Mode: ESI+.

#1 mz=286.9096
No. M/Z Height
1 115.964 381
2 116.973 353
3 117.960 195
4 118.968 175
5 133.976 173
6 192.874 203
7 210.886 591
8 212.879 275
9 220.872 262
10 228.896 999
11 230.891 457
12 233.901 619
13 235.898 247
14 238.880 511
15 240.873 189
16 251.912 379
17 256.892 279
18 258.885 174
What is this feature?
Reads as inorganic or metal-containing ion. RT 688 s.

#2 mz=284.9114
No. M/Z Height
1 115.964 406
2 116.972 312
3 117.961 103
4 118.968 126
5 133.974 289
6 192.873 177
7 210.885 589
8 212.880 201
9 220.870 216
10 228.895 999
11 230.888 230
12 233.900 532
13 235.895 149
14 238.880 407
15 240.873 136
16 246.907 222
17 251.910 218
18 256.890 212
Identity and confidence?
Reads as inorganic or metal-containing ion. RT 706 s.

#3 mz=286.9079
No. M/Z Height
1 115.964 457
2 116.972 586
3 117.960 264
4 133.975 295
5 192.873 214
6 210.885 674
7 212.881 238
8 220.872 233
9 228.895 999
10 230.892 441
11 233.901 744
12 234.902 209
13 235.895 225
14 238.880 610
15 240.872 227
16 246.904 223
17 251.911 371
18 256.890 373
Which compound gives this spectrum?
Reads as inorganic or metal-containing ion. RT 696 s.

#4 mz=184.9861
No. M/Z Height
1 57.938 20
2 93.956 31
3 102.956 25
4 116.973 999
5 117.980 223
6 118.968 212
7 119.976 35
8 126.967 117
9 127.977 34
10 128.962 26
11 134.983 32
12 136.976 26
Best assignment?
Reads as inorganic or metal-containing ion. RT 707 s.

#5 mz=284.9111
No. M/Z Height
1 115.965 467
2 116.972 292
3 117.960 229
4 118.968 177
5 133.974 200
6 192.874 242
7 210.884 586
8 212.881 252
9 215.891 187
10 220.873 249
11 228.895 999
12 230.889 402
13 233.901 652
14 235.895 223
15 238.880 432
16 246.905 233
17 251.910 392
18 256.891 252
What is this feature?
Reads as inorganic or metal-containing ion. RT 707 s.

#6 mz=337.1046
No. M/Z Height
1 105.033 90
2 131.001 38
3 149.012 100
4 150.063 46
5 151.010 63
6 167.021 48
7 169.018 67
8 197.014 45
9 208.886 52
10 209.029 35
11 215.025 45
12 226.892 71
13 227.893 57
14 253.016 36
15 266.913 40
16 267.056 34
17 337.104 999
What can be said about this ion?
Tentative composition C18H18NaO5+. A better scan would help confirm this. RT 741 s.

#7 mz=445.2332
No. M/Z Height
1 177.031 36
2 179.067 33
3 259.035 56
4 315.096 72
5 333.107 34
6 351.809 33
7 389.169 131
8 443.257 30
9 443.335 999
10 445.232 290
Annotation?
Tentative composition C20H39NaO7P+. Much of the strong signal is not assigned to this ion. RT 724 s.

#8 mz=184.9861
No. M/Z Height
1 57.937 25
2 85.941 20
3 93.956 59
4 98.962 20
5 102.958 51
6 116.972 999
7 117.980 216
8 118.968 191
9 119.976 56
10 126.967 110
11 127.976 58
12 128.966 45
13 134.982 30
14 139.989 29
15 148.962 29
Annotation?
Reads as inorganic or metal-containing ion. RT 675 s.

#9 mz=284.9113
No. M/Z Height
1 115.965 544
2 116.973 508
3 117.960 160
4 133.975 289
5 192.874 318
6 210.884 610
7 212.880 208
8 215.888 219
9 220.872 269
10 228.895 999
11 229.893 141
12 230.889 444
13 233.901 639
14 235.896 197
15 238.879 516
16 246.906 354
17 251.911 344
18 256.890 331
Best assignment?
Reads as inorganic or metal-containing ion. RT 672 s.

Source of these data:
Species: Homo sapiens
MS platform: maXis
Preparation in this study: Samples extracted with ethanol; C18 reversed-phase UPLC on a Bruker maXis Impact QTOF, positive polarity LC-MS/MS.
Material: feces
Clinical group: healthy late preterm infant
Method: C18 RP-UPLC maXis Impact positive mode
